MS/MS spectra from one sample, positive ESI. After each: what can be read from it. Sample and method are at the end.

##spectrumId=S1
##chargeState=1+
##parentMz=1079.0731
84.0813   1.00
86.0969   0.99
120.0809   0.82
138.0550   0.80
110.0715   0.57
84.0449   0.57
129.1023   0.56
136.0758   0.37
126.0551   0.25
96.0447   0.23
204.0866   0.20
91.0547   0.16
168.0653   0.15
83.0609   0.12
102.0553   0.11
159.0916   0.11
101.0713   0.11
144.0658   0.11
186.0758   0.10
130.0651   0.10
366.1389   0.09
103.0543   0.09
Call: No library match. No confident formula. By mass alone: 168.0653 C8H10NO3+, 159.0916 C10H11N2+, 144.0658 C6H10NO3+, 138.0550 C7H8NO2+, 136.0758 C8H10NO+, 130.0651 C9H8N+, 129.1023 C6H13N2O+, 126.0551 C6H8NO2+, 120.0809 C8H10N+, 110.0715 C5H8N3+, 103.0543 C8H7+, 102.0553 C4H8NO2+, 101.0713 C4H9N2O+, 96.0447 C5H6NO+, 91.0547 C7H7+, 86.0969 C5H12N+, 84.0813 C5H10N+, 84.0449 C4H6NO+, 83.0609 C4H7N2+. Possible markers: 136.0758 (tyrosine immonium), 120.0809 (phenylalanine immonium), 110.0715 (histidine immonium). Observed at 348 s.

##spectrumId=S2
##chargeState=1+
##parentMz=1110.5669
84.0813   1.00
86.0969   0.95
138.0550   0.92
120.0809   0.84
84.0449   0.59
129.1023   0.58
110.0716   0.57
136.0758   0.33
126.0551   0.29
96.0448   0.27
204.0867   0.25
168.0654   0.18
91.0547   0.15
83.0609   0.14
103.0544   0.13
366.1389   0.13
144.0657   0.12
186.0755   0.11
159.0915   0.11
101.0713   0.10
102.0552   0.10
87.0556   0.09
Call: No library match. No confident formula. By mass alone: 168.0654 C8H10NO3+, 159.0915 C10H11N2+, 144.0657 C6H10NO3+, 138.0550 C7H8NO2+, 136.0758 C8H10NO+, 129.1023 C6H13N2O+, 126.0551 C6H8NO2+, 120.0809 C8H10N+, 110.0716 C5H8N3+, 103.0544 C8H7+, 102.0552 C4H8NO2+, 101.0713 C4H9N2O+, 96.0448 C5H6NO+, 91.0547 C7H7+, 87.0556 C3H7N2O+, 86.0969 C5H12N+, 84.0813 C5H10N+, 84.0449 C4H6NO+, 83.0609 C4H7N2+. Possible markers: 136.0758 (tyrosine immonium), 120.0809 (phenylalanine immonium), 110.0716 (histidine immonium). Observed at 349 s.

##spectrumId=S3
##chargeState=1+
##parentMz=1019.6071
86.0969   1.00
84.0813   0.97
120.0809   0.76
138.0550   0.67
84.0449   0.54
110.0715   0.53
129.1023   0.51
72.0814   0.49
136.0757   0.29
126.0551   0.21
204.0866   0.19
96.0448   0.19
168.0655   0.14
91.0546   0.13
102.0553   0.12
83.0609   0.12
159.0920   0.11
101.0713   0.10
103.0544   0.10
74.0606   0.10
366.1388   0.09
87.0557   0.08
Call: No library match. No confident formula. By mass alone: 168.0655 C8H10NO3+, 159.0920 C10H11N2+, 138.0550 C7H8NO2+, 136.0757 C8H10NO+, 129.1023 C6H13N2O+, 126.0551 C6H8NO2+, 120.0809 C8H10N+, 110.0715 C5H8N3+, 103.0544 C8H7+, 102.0553 C4H8NO2+, 101.0713 C4H9N2O+, 96.0448 C5H6NO+, 91.0546 C7H7+, 87.0557 C3H7N2O+, 86.0969 C5H12N+, 84.0813 C5H10N+, 84.0449 C4H6NO+, 83.0609 C4H7N2+. Possible markers: 136.0757 (tyrosine immonium), 120.0809 (phenylalanine immonium), 110.0715 (histidine immonium). Observed at 350 s.

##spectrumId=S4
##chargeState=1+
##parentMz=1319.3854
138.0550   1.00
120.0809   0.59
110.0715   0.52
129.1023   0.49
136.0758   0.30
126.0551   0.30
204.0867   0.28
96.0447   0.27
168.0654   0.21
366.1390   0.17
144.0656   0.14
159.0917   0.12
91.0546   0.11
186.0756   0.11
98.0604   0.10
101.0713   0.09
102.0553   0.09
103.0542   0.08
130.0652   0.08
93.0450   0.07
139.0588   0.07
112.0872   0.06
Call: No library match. No confident formula. By mass alone: 168.0654 C8H10NO3+, 159.0917 C10H11N2+, 144.0656 C6H10NO3+, 138.0550 C7H8NO2+, 136.0758 C8H10NO+, 130.0652 C9H8N+, 129.1023 C6H13N2O+, 126.0551 C6H8NO2+, 120.0809 C8H10N+, 112.0872 C5H10N3+, 110.0715 C5H8N3+, 103.0542 C8H7+, 102.0553 C4H8NO2+, 101.0713 C4H9N2O+, 98.0604 C5H8NO+, 96.0447 C5H6NO+, 93.0450 C5H5N2+, 91.0546 C7H7+. Possible markers: 136.0758 (tyrosine immonium), 120.0809 (phenylalanine immonium), 110.0715 (histidine immonium). Observed at 351 s.

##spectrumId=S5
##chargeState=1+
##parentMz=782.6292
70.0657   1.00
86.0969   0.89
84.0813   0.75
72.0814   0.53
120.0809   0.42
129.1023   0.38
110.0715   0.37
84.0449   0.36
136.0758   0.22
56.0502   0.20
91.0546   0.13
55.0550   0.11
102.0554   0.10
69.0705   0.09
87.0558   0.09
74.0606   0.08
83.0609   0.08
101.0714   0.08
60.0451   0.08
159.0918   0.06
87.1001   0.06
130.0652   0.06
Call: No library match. No confident formula. By mass alone: 159.0918 C10H11N2+, 136.0758 C8H10NO+, 130.0652 C9H8N+, 129.1023 C6H13N2O+, 120.0809 C8H10N+, 110.0715 C5H8N3+, 102.0554 C4H8NO2+, 101.0714 C4H9N2O+, 91.0546 C7H7+, 87.0558 C3H7N2O+, 86.0969 C5H12N+, 84.0813 C5H10N+, 84.0449 C4H6NO+, 83.0609 C4H7N2+, 74.0606 C3H8NO+. Possible markers: 136.0758 (tyrosine immonium), 120.0809 (phenylalanine immonium), 110.0715 (histidine immonium). Observed at 353 s.

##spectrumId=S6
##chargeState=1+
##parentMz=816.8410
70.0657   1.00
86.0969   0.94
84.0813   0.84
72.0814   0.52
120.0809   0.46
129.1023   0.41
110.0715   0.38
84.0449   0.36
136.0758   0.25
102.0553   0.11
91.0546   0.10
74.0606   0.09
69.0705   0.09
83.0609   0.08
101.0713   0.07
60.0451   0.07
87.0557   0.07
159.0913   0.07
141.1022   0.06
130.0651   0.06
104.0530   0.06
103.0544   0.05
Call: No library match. No confident formula. By mass alone: 159.0913 C10H11N2+, 141.1022 C7H13N2O+, 136.0758 C8H10NO+, 130.0651 C9H8N+, 129.1023 C6H13N2O+, 120.0809 C8H10N+, 110.0715 C5H8N3+, 103.0544 C8H7+, 102.0553 C4H8NO2+, 101.0713 C4H9N2O+, 91.0546 C7H7+, 87.0557 C3H7N2O+, 86.0969 C5H12N+, 84.0813 C5H10N+, 84.0449 C4H6NO+, 83.0609 C4H7N2+, 74.0606 C3H8NO+. Possible markers: 136.0758 (tyrosine immonium), 120.0809 (phenylalanine immonium), 110.0715 (histidine immonium). Observed at 356 s.

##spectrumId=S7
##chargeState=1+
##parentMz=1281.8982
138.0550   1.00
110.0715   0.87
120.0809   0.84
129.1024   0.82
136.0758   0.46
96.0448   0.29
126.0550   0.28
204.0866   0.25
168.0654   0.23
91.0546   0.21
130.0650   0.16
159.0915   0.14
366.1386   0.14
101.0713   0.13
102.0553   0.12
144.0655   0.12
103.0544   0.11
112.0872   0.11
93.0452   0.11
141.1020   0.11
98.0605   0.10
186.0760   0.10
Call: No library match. No confident formula. By mass alone: 168.0654 C8H10NO3+, 159.0915 C10H11N2+, 144.0655 C6H10NO3+, 141.1020 C7H13N2O+, 138.0550 C7H8NO2+, 136.0758 C8H10NO+, 130.0650 C9H8N+, 129.1024 C6H13N2O+, 126.0550 C6H8NO2+, 120.0809 C8H10N+, 112.0872 C5H10N3+, 110.0715 C5H8N3+, 103.0544 C8H7+, 102.0553 C4H8NO2+, 101.0713 C4H9N2O+, 98.0605 C5H8NO+, 96.0448 C5H6NO+, 93.0452 C5H5N2+, 91.0546 C7H7+. Possible markers: 136.0758 (tyrosine immonium), 130.0650 (indole methylene), 120.0809 (phenylalanine immonium). Observed at 356 s.

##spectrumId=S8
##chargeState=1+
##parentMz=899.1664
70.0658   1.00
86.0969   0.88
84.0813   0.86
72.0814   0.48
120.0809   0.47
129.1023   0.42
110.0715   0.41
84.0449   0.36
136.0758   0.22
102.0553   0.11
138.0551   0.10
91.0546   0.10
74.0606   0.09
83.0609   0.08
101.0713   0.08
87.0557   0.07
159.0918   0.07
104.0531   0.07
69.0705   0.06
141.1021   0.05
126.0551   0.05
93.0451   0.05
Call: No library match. No confident formula. By mass alone: 159.0918 C10H11N2+, 141.1021 C7H13N2O+, 138.0551 C7H8NO2+, 136.0758 C8H10NO+, 129.1023 C6H13N2O+, 120.0809 C8H10N+, 110.0715 C5H8N3+, 102.0553 C4H8NO2+, 101.0713 C4H9N2O+, 91.0546 C7H7+, 87.0557 C3H7N2O+, 86.0969 C5H12N+, 84.0813 C5H10N+, 84.0449 C4H6NO+, 83.0609 C4H7N2+. Possible markers: 136.0758 (tyrosine immonium), 120.0809 (phenylalanine immonium), 110.0715 (histidine immonium). Observed at 357 s.

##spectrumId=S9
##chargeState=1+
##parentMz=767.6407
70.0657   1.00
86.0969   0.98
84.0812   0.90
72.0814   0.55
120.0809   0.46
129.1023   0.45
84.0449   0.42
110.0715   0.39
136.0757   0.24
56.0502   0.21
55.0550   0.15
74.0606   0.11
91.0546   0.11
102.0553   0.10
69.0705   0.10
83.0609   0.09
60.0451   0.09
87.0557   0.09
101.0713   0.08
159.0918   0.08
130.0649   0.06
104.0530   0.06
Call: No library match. No confident formula. By mass alone: 159.0918 C10H11N2+, 136.0757 C8H10NO+, 130.0649 C9H8N+, 129.1023 C6H13N2O+, 120.0809 C8H10N+, 110.0715 C5H8N3+, 102.0553 C4H8NO2+, 101.0713 C4H9N2O+, 91.0546 C7H7+, 87.0557 C3H7N2O+, 86.0969 C5H12N+, 84.0812 C5H10N+, 84.0449 C4H6NO+, 83.0609 C4H7N2+, 74.0606 C3H8NO+. Possible markers: 136.0757 (tyrosine immonium), 120.0809 (phenylalanine immonium), 110.0715 (histidine immonium). Observed at 358 s.

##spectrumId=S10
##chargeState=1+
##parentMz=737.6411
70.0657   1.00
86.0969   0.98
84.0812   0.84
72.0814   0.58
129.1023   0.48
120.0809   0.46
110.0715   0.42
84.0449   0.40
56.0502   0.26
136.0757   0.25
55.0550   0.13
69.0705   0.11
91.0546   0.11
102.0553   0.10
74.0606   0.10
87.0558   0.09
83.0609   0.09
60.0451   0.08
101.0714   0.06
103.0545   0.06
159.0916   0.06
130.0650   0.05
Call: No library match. No confident formula. By mass alone: 159.0916 C10H11N2+, 136.0757 C8H10NO+, 130.0650 C9H8N+, 129.1023 C6H13N2O+, 120.0809 C8H10N+, 110.0715 C5H8N3+, 103.0545 C8H7+, 102.0553 C4H8NO2+, 101.0714 C4H9N2O+, 91.0546 C7H7+, 87.0558 C3H7N2O+, 86.0969 C5H12N+, 84.0812 C5H10N+, 84.0449 C4H6NO+, 83.0609 C4H7N2+, 74.0606 C3H8NO+. Possible markers: 136.0757 (tyrosine immonium), 120.0809 (phenylalanine immonium), 110.0715 (histidine immonium). Observed at 360 s.

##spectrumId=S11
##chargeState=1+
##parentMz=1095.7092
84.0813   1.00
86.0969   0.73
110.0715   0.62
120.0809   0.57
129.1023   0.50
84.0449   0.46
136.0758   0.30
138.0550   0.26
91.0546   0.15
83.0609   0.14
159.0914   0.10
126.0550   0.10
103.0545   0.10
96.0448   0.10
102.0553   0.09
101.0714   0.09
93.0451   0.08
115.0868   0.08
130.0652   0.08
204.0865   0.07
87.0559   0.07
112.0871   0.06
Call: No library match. No confident formula. By mass alone: 159.0914 C10H11N2+, 138.0550 C7H8NO2+, 136.0758 C8H10NO+, 130.0652 C9H8N+, 129.1023 C6H13N2O+, 126.0550 C6H8NO2+, 120.0809 C8H10N+, 115.0868 C5H11N2O+, 112.0871 C5H10N3+, 110.0715 C5H8N3+, 103.0545 C8H7+, 102.0553 C4H8NO2+, 101.0714 C4H9N2O+, 96.0448 C5H6NO+, 93.0451 C5H5N2+, 91.0546 C7H7+, 87.0559 C3H7N2O+, 86.0969 C5H12N+, 84.0813 C5H10N+, 84.0449 C4H6NO+, 83.0609 C4H7N2+. Possible markers: 136.0758 (tyrosine immonium), 120.0809 (phenylalanine immonium), 110.0715 (histidine immonium). Observed at 362 s.

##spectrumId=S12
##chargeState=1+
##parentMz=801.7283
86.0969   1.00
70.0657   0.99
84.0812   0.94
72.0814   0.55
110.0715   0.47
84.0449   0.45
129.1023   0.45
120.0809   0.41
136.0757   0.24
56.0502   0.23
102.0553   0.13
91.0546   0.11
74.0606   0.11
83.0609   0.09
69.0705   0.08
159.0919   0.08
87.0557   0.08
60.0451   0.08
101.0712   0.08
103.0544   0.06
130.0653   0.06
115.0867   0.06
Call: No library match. No confident formula. By mass alone: 159.0919 C10H11N2+, 136.0757 C8H10NO+, 130.0653 C9H8N+, 129.1023 C6H13N2O+, 120.0809 C8H10N+, 115.0867 C5H11N2O+, 110.0715 C5H8N3+, 103.0544 C8H7+, 102.0553 C4H8NO2+, 101.0712 C4H9N2O+, 91.0546 C7H7+, 87.0557 C3H7N2O+, 86.0969 C5H12N+, 84.0812 C5H10N+, 84.0449 C4H6NO+, 83.0609 C4H7N2+, 74.0606 C3H8NO+, 72.0814 C4H10N+, 69.0705 C5H9+. Possible markers: 136.0757 (tyrosine immonium), 120.0809 (phenylalanine immonium), 110.0715 (histidine immonium). Observed at 363 s.

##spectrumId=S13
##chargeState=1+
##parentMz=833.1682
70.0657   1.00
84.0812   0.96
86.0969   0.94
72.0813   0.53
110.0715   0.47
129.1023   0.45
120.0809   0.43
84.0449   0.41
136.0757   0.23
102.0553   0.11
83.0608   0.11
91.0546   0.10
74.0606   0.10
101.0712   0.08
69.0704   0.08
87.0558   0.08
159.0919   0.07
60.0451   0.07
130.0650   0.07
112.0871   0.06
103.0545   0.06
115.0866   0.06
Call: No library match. No confident formula. By mass alone: 159.0919 C10H11N2+, 136.0757 C8H10NO+, 130.0650 C9H8N+, 129.1023 C6H13N2O+, 120.0809 C8H10N+, 115.0866 C5H11N2O+, 112.0871 C5H10N3+, 110.0715 C5H8N3+, 103.0545 C8H7+, 102.0553 C4H8NO2+, 101.0712 C4H9N2O+, 91.0546 C7H7+, 87.0558 C3H7N2O+, 86.0969 C5H12N+, 84.0812 C5H10N+, 84.0449 C4H6NO+, 83.0608 C4H7N2+, 74.0606 C3H8NO+, 72.0813 C4H10N+, 69.0704 C5H9+. Possible markers: 136.0757 (tyrosine immonium), 120.0809 (phenylalanine immonium), 110.0715 (histidine immonium). Observed at 363 s.

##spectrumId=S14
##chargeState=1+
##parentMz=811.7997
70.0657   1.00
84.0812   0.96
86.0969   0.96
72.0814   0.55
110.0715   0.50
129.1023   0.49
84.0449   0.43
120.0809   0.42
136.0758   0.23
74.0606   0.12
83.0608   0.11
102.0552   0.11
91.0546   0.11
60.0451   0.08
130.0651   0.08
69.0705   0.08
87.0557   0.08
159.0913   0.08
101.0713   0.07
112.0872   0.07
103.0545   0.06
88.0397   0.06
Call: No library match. No confident formula. By mass alone: 159.0913 C10H11N2+, 136.0758 C8H10NO+, 130.0651 C9H8N+, 129.1023 C6H13N2O+, 120.0809 C8H10N+, 112.0872 C5H10N3+, 110.0715 C5H8N3+, 103.0545 C8H7+, 102.0552 C4H8NO2+, 101.0713 C4H9N2O+, 91.0546 C7H7+, 88.0397 C3H6NO2+, 87.0557 C3H7N2O+, 86.0969 C5H12N+, 84.0812 C5H10N+, 84.0449 C4H6NO+, 83.0608 C4H7N2+, 74.0606 C3H8NO+. Possible markers: 136.0758 (tyrosine immonium), 120.0809 (phenylalanine immonium), 110.0715 (histidine immonium). Observed at 364 s.

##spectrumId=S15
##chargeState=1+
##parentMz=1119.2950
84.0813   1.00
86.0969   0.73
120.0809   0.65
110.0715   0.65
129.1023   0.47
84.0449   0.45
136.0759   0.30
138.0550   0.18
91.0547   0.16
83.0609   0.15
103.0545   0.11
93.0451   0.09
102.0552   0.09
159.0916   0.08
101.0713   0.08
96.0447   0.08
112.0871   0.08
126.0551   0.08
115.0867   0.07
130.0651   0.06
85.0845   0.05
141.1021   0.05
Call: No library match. No confident formula. By mass alone: 159.0916 C10H11N2+, 141.1021 C7H13N2O+, 138.0550 C7H8NO2+, 136.0759 C8H10NO+, 130.0651 C9H8N+, 129.1023 C6H13N2O+, 126.0551 C6H8NO2+, 120.0809 C8H10N+, 115.0867 C5H11N2O+, 112.0871 C5H10N3+, 110.0715 C5H8N3+, 103.0545 C8H7+, 102.0552 C4H8NO2+, 101.0713 C4H9N2O+, 96.0447 C5H6NO+, 93.0451 C5H5N2+, 91.0547 C7H7+, 86.0969 C5H12N+, 84.0813 C5H10N+, 84.0449 C4H6NO+, 83.0609 C4H7N2+. Possible markers: 136.0759 (tyrosine immonium), 120.0809 (phenylalanine immonium), 110.0715 (histidine immonium). Observed at 366 s.

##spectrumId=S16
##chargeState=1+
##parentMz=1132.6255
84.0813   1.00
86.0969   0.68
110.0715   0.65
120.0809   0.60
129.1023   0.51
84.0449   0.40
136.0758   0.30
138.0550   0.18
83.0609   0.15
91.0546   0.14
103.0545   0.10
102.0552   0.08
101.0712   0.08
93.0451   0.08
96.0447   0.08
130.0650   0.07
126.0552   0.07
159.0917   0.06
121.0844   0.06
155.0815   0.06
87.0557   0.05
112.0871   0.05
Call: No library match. No confident formula. By mass alone: 159.0917 C10H11N2+, 155.0815 C7H11N2O2+, 138.0550 C7H8NO2+, 136.0758 C8H10NO+, 130.0650 C9H8N+, 129.1023 C6H13N2O+, 126.0552 C6H8NO2+, 120.0809 C8H10N+, 112.0871 C5H10N3+, 110.0715 C5H8N3+, 103.0545 C8H7+, 102.0552 C4H8NO2+, 101.0712 C4H9N2O+, 96.0447 C5H6NO+, 93.0451 C5H5N2+, 91.0546 C7H7+, 87.0557 C3H7N2O+, 86.0969 C5H12N+, 84.0813 C5H10N+, 84.0449 C4H6NO+, 83.0609 C4H7N2+. Possible markers: 136.0758 (tyrosine immonium), 120.0809 (phenylalanine immonium), 110.0715 (histidine immonium). Observed at 366 s.

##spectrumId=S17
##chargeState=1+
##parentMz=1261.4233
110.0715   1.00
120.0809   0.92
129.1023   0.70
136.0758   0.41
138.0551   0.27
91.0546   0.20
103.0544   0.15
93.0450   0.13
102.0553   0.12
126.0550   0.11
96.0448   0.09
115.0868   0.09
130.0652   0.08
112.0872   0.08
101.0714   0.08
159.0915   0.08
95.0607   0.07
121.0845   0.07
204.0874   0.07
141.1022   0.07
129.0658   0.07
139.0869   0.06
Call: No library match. No confident formula. By mass alone: 159.0915 C10H11N2+, 141.1022 C7H13N2O+, 139.0869 C7H11N2O+, 138.0551 C7H8NO2+, 136.0758 C8H10NO+, 130.0652 C9H8N+, 129.1023 C6H13N2O+, 129.0658 C5H9N2O2+, 126.0550 C6H8NO2+, 120.0809 C8H10N+, 115.0868 C5H11N2O+, 112.0872 C5H10N3+, 110.0715 C5H8N3+, 103.0544 C8H7+, 102.0553 C4H8NO2+, 101.0714 C4H9N2O+, 96.0448 C5H6NO+, 95.0607 C5H7N2+, 93.0450 C5H5N2+, 91.0546 C7H7+. Possible markers: 136.0758 (tyrosine immonium), 120.0809 (phenylalanine immonium), 110.0715 (histidine immonium). Observed at 366 s.

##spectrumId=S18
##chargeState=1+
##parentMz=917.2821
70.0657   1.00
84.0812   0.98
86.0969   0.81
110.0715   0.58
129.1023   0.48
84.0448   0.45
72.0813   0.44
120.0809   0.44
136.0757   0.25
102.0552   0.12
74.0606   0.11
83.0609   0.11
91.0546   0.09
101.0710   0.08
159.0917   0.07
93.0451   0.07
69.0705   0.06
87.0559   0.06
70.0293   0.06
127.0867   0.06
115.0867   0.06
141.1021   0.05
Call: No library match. No confident formula. By mass alone: 159.0917 C10H11N2+, 141.1021 C7H13N2O+, 136.0757 C8H10NO+, 129.1023 C6H13N2O+, 127.0867 C6H11N2O+, 120.0809 C8H10N+, 115.0867 C5H11N2O+, 110.0715 C5H8N3+, 102.0552 C4H8NO2+, 101.0710 C4H9N2O+, 93.0451 C5H5N2+, 91.0546 C7H7+, 86.0969 C5H12N+, 84.0812 C5H10N+, 84.0448 C4H6NO+, 83.0609 C4H7N2+, 74.0606 C3H8NO+, 72.0813 C4H10N+, 70.0293 C3H4NO+. Possible markers: 136.0757 (tyrosine immonium), 120.0809 (phenylalanine immonium), 110.0715 (histidine immonium). Observed at 370 s.

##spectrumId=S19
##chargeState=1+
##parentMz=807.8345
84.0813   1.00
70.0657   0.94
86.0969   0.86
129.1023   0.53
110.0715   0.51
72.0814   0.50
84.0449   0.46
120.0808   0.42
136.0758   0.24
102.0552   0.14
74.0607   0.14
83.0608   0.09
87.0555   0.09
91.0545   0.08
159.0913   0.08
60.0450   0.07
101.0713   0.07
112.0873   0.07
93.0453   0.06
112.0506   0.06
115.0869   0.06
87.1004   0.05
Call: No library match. No confident formula. By mass alone: 159.0913 C10H11N2+, 136.0758 C8H10NO+, 129.1023 C6H13N2O+, 120.0808 C8H10N+, 115.0869 C5H11N2O+, 112.0873 C5H10N3+, 112.0506 C4H6N3O+, 110.0715 C5H8N3+, 102.0552 C4H8NO2+, 101.0713 C4H9N2O+, 93.0453 C5H5N2+, 91.0545 C7H7+, 87.0555 C3H7N2O+, 86.0969 C5H12N+, 84.0813 C5H10N+, 84.0449 C4H6NO+, 83.0608 C4H7N2+, 72.0814 C4H10N+. Possible markers: 136.0758 (tyrosine immonium), 120.0808 (phenylalanine immonium), 110.0715 (histidine immonium). Observed at 371 s.

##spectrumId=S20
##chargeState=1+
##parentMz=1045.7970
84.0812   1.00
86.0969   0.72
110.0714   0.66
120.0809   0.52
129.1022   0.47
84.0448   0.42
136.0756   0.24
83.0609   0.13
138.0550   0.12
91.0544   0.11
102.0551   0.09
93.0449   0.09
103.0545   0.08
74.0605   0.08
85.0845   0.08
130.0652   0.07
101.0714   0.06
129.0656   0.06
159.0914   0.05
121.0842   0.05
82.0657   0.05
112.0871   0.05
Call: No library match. No confident formula. By mass alone: 159.0914 C10H11N2+, 138.0550 C7H8NO2+, 136.0756 C8H10NO+, 130.0652 C9H8N+, 129.1022 C6H13N2O+, 129.0656 C5H9N2O2+, 120.0809 C8H10N+, 112.0871 C5H10N3+, 110.0714 C5H8N3+, 103.0545 C8H7+, 102.0551 C4H8NO2+, 101.0714 C4H9N2O+, 93.0449 C5H5N2+, 91.0544 C7H7+, 86.0969 C5H12N+, 84.0812 C5H10N+, 84.0448 C4H6NO+, 83.0609 C4H7N2+, 82.0657 C5H8N+, 74.0605 C3H8NO+. Possible markers: 136.0756 (tyrosine immonium), 120.0809 (phenylalanine immonium), 110.0714 (histidine immonium). Observed at 373 s.

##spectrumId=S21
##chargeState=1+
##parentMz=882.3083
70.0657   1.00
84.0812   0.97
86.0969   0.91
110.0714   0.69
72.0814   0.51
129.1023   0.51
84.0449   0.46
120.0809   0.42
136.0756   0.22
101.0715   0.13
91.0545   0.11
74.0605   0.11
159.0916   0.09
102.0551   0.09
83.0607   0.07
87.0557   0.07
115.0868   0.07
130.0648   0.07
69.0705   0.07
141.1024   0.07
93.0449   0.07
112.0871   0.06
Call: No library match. No confident formula. By mass alone: 159.0916 C10H11N2+, 141.1024 C7H13N2O+, 136.0756 C8H10NO+, 130.0648 C9H8N+, 129.1023 C6H13N2O+, 120.0809 C8H10N+, 115.0868 C5H11N2O+, 112.0871 C5H10N3+, 110.0714 C5H8N3+, 102.0551 C4H8NO2+, 101.0715 C4H9N2O+, 93.0449 C5H5N2+, 91.0545 C7H7+, 87.0557 C3H7N2O+, 86.0969 C5H12N+, 84.0812 C5H10N+, 84.0449 C4H6NO+, 83.0607 C4H7N2+, 74.0605 C3H8NO+. Possible markers: 136.0756 (tyrosine immonium), 120.0809 (phenylalanine immonium), 110.0714 (histidine immonium). Observed at 373 s.

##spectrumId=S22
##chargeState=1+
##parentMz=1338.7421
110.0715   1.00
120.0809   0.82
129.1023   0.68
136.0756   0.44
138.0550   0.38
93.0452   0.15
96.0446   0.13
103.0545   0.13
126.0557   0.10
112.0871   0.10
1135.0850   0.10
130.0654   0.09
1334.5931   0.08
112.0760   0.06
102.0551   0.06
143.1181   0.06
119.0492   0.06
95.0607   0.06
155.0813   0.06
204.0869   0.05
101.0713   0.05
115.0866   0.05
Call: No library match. No confident formula. By mass alone: 155.0813 C7H11N2O2+, 143.1181 C7H15N2O+, 138.0550 C7H8NO2+, 136.0756 C8H10NO+, 130.0654 C9H8N+, 129.1023 C6H13N2O+, 120.0809 C8H10N+, 115.0866 C5H11N2O+, 112.0871 C5H10N3+, 112.0760 C6H10NO+, 110.0715 C5H8N3+, 103.0545 C8H7+, 102.0551 C4H8NO2+, 101.0713 C4H9N2O+, 96.0446 C5H6NO+, 95.0607 C5H7N2+, 93.0452 C5H5N2+. Possible markers: 136.0756 (tyrosine immonium), 120.0809 (phenylalanine immonium), 110.0715 (histidine immonium). Observed at 374 s.

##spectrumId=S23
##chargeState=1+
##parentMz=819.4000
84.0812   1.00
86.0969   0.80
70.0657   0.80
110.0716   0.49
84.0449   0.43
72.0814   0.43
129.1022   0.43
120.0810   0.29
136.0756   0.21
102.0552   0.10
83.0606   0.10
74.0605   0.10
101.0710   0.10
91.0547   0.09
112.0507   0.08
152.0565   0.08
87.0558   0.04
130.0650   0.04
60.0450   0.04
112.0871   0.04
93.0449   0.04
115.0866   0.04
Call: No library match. No confident formula. By mass alone: 136.0756 C8H10NO+, 129.1022 C6H13N2O+, 120.0810 C8H10N+, 112.0507 C4H6N3O+, 110.0716 C5H8N3+, 102.0552 C4H8NO2+, 101.0710 C4H9N2O+, 91.0547 C7H7+, 86.0969 C5H12N+, 84.0812 C5H10N+, 84.0449 C4H6NO+, 83.0606 C4H7N2+, 74.0605 C3H8NO+. Possible markers: 136.0756 (tyrosine immonium), 120.0810 (phenylalanine immonium), 110.0716 (histidine immonium). Observed at 374 s.

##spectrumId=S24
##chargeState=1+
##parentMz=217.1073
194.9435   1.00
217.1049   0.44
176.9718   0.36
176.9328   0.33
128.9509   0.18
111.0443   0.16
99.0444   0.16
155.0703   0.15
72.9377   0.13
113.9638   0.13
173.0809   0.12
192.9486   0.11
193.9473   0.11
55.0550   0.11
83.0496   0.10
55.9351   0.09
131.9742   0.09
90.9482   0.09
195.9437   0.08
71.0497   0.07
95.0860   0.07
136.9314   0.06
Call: Best ion formula, uncertain: C10H17O5+. This spectrum alone may not be enough to confirm it. Much of the strong signal is not assigned to this ion. Observed at 407 s.

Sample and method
Species: Mus musculus
MS platform: Q Exactive
Study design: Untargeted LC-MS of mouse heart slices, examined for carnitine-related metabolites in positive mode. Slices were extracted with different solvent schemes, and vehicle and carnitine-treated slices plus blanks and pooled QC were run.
Run details: method: C8 column, positive mode, Q Exactive; run type: standard
Dataset: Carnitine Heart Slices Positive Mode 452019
